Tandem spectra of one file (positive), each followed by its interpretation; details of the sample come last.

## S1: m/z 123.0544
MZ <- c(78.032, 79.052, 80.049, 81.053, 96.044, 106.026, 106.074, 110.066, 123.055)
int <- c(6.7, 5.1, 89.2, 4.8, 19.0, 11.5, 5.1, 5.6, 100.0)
ann <- c("C5H4N+ (CH3NO lost)", NA, "C5H6N+ (HNCO lost)", NA, "C5H6NO+ (HCN lost)", NA, NA, NA, "C6H7N2O+ (precursor)")
What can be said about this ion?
Tentatively Nicotinamide, NC(=O)c1cccnc1 (C6H6N2O, [M+H]+). Class: Pyridines and derivatives. Elutes at 3.8 min.
Structure candidates for C6H6N2O [M+H]+, most likely first: Nicotinamide, NC(=O)c1cccnc1 0.63; something else 0.37

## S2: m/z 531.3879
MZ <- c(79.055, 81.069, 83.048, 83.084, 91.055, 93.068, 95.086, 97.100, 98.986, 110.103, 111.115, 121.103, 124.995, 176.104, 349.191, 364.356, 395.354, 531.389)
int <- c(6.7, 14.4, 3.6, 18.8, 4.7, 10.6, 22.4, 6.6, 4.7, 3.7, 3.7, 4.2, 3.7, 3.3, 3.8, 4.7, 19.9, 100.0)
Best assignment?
Fragments with one fitting formula: 111.115 C8H15+, 97.100 C7H13+, 95.086 C7H11+, 91.055 C7H7+, 83.084 C6H11+, 79.055 C6H7+. Possible markers: 91.055 (benzyl or tropylium). No formula scored well. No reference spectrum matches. Elutes at 3.6 min.

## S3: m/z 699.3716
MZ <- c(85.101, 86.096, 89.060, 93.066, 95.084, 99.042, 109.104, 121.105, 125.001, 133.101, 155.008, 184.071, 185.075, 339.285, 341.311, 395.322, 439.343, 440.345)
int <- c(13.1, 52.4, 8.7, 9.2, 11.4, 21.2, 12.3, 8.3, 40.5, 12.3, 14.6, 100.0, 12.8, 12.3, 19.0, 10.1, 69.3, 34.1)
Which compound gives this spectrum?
Fragments with one fitting formula: 133.101 C10H13+, 89.060 C4H9O2+, 86.096 C5H12N+, 85.101 C6H13+. Ranked ion formulas (unconfirmed): C41H49F2N4O4+, score 0.44; C38H50F3N4O5+, score 0.37. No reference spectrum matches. Elutes at 3.5 min.

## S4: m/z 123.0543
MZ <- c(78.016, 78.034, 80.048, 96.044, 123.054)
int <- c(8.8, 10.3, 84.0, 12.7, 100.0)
ann <- c(NA, "C5H4N+ (CH3NO lost)", "C5H6N+ (HNCO lost)", "C5H6NO+ (HCN lost)", "C6H7N2O+ (precursor)")
Best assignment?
Likely Nicotinamide, NC(=O)c1cccnc1 (C6H6N2O, [M+H]+). Class: Pyridines and derivatives. Elutes at 3.9 min.
Structure candidates for C6H6N2O [M+H]+, most likely first: Nicotinamide, NC(=O)c1cccnc1 0.88; something else 0.12

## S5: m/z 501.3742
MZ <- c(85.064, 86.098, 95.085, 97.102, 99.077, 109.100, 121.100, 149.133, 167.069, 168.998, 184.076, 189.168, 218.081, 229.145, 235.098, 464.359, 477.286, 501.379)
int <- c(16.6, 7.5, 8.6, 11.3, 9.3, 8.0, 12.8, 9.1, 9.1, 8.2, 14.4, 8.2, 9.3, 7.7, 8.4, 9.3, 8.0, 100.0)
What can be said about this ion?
Fragments with one fitting formula: 149.133 C11H17+. No formula scored well. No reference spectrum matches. Elutes at 3.8 min.

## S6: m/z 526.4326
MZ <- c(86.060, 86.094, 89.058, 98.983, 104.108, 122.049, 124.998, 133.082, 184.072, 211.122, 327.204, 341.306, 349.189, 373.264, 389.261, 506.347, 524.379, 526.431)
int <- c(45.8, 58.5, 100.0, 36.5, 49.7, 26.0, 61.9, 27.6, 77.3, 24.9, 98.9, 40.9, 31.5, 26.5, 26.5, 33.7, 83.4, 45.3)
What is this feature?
Fragments with one fitting formula: 104.108 C5H14NO+, 89.058 C4H9O2+, 86.060 C4H8NO+. Possible markers: 104.108 (choline), 89.058 (polyethylene glycol unit). No formula scored well. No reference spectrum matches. Elutes at 3.6 min.

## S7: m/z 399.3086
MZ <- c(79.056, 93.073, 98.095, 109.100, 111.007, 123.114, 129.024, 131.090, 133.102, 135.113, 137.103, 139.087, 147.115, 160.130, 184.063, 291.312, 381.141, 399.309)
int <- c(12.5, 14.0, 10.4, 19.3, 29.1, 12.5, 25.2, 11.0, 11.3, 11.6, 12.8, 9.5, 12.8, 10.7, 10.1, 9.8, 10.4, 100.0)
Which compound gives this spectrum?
Fragments with one fitting formula: 98.095 C6H12N+. No formula scored well. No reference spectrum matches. Elutes at 3.7 min.

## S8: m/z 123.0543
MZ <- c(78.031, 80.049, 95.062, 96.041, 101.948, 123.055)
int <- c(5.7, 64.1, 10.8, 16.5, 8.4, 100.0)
ann <- c(NA, "C5H6N+ (HNCO lost)", NA, NA, NA, "C6H7N2O+ (precursor)")
Which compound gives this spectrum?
Ion C6H7N2O+, likely [M+H]+ of C6H6N2O; structure open. Elutes at 4.0 min.
Structure candidates for C6H6N2O [M+H]+, most likely first: Nicotinamide, NC(=O)c1cccnc1 0.30; Isonicotinamide, NC(=O)c1ccncc1 0.16; something else 0.54

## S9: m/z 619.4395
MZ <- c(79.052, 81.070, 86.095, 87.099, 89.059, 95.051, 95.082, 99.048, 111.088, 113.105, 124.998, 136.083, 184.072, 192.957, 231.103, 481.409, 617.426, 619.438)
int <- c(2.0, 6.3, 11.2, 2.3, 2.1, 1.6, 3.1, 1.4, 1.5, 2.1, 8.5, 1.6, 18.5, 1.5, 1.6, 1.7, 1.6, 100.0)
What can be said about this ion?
Fragments with one fitting formula: 89.059 C4H9O2+, 86.095 C5H12N+, 81.070 C6H9+. No formula scored well. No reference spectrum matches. Elutes at 3.5 min.

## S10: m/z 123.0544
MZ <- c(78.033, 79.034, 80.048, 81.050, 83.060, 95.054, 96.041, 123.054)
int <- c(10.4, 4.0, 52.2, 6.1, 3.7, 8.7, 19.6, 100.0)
ann <- c("C5H4N+ (CH3NO lost)", NA, "C5H6N+ (HNCO lost)", NA, NA, NA, NA, "C6H7N2O+ (precursor)")
What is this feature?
Likely Nicotinamide, NC(=O)c1cccnc1 (C6H6N2O, [M+H]+). Elutes at 3.9 min.
Structure candidates for C6H6N2O [M+H]+, most likely first: Nicotinamide, NC(=O)c1cccnc1 0.88; something else 0.12

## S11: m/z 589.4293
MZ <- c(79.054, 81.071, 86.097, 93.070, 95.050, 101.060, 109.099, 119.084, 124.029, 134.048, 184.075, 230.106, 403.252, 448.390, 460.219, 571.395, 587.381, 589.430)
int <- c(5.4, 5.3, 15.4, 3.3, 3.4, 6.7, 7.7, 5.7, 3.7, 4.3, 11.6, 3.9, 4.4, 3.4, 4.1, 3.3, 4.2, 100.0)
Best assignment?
Fragments with one fitting formula: 95.050 C6H7O+, 93.070 C7H9+, 86.097 C5H12N+, 81.071 C6H9+, 79.054 C6H7+. No formula scored well. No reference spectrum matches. Elutes at 3.8 min.

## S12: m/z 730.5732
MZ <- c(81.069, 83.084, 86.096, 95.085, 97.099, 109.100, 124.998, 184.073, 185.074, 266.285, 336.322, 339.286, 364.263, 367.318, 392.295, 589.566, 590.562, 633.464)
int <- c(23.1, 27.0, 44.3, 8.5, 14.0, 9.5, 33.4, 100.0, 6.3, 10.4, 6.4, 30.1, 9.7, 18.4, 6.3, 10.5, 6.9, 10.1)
ann <- c("C6H9+", "C6H11+", "C5H12N+", "C7H11+", "C7H13+", "C8H13+", NA, NA, NA, "C18H36N+", "C22H42NO+", "C21H39O3+", "C25H34NO+", "C23H43O3+", NA, "C36H78O3P+", "C35H77NO3P+", NA)
Which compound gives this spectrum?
Tentative composition C41H81NO7P+. Class: Glycerophospholipids. Elutes at 3.7 min.

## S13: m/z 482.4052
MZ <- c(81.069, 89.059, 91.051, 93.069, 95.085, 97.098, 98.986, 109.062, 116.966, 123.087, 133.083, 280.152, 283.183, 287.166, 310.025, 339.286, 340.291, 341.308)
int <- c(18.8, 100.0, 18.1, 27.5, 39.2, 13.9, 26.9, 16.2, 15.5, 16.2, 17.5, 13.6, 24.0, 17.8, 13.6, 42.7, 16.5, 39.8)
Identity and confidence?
Fragments with one fitting formula: 89.059 C4H9O2+. Possible markers: 89.059 (polyethylene glycol unit). No formula scored well. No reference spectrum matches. Elutes at 3.6 min.

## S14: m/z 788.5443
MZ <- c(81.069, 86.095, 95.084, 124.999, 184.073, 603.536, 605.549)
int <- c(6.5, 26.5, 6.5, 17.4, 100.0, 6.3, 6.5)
ann <- c("C6H9+", "C5H12N+", "C7H11+", NA, NA, "C39H71O4+", "C39H73O4+")
What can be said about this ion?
Probably PS 36:2, C42H78NO10P, as [M+H]+. Elutes at 4.0 min.

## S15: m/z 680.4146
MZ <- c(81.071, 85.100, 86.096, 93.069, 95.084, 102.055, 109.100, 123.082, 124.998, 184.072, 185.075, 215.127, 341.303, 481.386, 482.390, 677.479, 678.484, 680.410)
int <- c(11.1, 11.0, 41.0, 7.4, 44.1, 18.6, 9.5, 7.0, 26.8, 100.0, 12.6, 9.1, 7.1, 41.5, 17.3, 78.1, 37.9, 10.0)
ann <- c("C6H9+", "C6H13+", "C5H12N+", "C7H9+", "C7H11+", "C4H8NO2+", "C8H13+", NA, NA, NA, NA, "C11H19O4+", "C21H41O3+", "C29H53O5+", NA, NA, NA, "C33H63NO11P+ (precursor)")
Best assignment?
Tentative composition C33H63NO11P+. This ion alone may not settle the call. Elutes at 3.7 min.

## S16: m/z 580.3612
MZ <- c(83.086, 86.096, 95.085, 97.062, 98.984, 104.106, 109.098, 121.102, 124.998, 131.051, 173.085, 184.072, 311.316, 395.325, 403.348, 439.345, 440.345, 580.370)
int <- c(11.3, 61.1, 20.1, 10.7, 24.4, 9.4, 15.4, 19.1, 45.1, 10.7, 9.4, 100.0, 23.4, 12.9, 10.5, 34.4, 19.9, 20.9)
ann <- c("C6H11+", "C5H12N+", "C7H11+", NA, "H4O4P+", "C5H14NO+", NA, NA, NA, NA, NA, NA, NA, "C21H48O4P+", NA, NA, "C22H51NO5P+", NA)
What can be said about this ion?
Tentative composition C28H55NO9P+. Class: Glycerophospholipids. Elutes at 3.5 min.

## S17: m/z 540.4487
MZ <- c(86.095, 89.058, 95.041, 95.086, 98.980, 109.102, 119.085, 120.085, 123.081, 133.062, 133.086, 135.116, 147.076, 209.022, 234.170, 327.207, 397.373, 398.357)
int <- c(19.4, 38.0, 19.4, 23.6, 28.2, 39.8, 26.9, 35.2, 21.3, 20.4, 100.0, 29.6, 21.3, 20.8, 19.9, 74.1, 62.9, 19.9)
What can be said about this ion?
Fragments with one fitting formula: 123.081 C8H11O+, 119.085 C9H11+, 109.102 C8H13+, 95.086 C7H11+, 89.058 C4H9O2+, 86.095 C5H12N+. Possible markers: 89.058 (polyethylene glycol unit). No formula scored well. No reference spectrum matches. Elutes at 3.8 min.

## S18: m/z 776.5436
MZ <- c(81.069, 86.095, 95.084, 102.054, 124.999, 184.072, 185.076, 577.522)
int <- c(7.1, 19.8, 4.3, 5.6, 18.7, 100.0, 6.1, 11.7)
ann <- c("C6H9+", "C5H12N+", "C7H11+", "C4H8NO2+", NA, NA, NA, NA)
Identity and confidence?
Tentative composition C41H79NO10P+. A better scan would help confirm this. Elutes at 3.9 min.

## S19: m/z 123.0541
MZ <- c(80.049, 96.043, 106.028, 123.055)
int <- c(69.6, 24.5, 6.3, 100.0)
ann <- c("C5H6N+ (HNCO lost)", "C5H6NO+ (HCN lost)", "C6H4NO+ (NH3 lost)", "C6H7N2O+ (precursor)")
Which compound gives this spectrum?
Likely Nicotinamide, NC(=O)c1cccnc1 (C6H6N2O, [M+H]+). Class: Pyridines and derivatives. Elutes at 3.9 min.
Structure candidates for C6H6N2O [M+H]+, most likely first: Nicotinamide, NC(=O)c1cccnc1 0.88; something else 0.12

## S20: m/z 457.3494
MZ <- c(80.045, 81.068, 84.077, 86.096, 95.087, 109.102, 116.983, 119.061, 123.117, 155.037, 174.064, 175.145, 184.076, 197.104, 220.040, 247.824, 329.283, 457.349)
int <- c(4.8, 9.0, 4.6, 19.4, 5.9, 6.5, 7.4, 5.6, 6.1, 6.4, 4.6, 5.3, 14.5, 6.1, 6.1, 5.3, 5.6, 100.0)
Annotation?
Fragments with one fitting formula: 123.117 C9H15+, 109.102 C8H13+, 86.096 C5H12N+. Possible markers: 86.096 (leucine or isoleucine immonium). No formula scored well. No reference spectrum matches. Elutes at 3.9 min.

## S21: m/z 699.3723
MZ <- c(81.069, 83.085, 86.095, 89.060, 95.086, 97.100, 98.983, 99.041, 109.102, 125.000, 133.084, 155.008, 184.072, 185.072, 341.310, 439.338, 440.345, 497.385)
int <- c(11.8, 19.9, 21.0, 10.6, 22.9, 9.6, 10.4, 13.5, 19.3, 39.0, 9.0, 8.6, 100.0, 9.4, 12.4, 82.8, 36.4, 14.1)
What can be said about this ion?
Fragments with one fitting formula: 97.100 C7H13+, 95.086 C7H11+, 89.060 C4H9O2+, 86.095 C5H12N+, 83.085 C6H11+. No formula scored well. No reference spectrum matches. Elutes at 3.5 min.

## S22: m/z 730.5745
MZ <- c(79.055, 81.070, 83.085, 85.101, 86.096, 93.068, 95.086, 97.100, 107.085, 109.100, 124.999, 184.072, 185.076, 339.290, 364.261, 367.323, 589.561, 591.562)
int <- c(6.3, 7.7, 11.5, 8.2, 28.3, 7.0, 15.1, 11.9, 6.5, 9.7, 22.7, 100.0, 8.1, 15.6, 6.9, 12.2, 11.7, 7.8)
ann <- c("C6H7+", "C6H9+", "C6H11+", "C6H13+", "C5H12N+", "C7H9+", "C7H11+", "C7H13+", "C8H11+", "C8H13+", NA, NA, NA, NA, NA, NA, "C36H78O3P+", NA)
What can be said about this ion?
Tentative composition C41H81NO7P+. Class: Glycerophospholipids. Elutes at 3.8 min.

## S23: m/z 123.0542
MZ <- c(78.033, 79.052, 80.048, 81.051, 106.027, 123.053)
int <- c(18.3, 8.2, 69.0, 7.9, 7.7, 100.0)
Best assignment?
Precursor loses NH3 to 106.027, HNCO to 80.048. Ranked ion formulas (unconfirmed): C6H7N2O+, score 0.81. If right, neutral C6H6N2O, [M+H]+. Under C6H7N2O+: main product ions: 106.027 C6H4NO+, 80.048 C5H6N+, 78.033 C5H4N+. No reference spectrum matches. Elutes at 3.9 min.

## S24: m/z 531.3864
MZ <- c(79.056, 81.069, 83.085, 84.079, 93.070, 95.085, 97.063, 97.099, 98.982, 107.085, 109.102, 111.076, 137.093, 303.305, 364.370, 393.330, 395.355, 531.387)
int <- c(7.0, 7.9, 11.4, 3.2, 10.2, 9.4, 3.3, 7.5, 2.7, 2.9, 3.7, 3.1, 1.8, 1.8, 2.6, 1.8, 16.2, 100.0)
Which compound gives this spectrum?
Fragments with one fitting formula: 109.102 C8H13+, 97.099 C7H13+, 93.070 C7H9+, 84.079 C5H10N+, 83.085 C6H11+. Possible markers: 84.079 (lysine or pipecolate immonium). No formula scored well. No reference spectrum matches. Elutes at 3.6 min.

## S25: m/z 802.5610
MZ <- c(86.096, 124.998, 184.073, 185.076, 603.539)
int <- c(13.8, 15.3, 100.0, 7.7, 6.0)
ann <- c("C5H12N+", NA, NA, NA, NA)
What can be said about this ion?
Tentative composition C43H81NO10P+. Elutes at 3.7 min.

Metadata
Listed for the study as a whole: Mus musculus, Trypanosoma cruzi
Instrument: maXis
Data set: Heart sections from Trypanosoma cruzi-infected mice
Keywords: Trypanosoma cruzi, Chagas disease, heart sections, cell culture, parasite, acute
